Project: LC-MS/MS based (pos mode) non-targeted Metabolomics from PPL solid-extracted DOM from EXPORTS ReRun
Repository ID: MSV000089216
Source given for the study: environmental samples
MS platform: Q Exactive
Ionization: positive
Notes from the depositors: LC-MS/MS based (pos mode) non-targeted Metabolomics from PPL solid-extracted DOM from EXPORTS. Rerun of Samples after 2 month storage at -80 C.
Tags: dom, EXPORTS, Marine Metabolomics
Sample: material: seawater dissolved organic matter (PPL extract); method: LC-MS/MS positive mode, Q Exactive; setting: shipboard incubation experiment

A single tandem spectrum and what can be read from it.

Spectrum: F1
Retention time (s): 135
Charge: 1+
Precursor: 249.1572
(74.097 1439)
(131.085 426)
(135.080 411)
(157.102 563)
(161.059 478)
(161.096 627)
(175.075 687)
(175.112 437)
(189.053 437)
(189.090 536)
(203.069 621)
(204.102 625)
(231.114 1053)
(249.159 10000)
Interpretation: Not annotated.
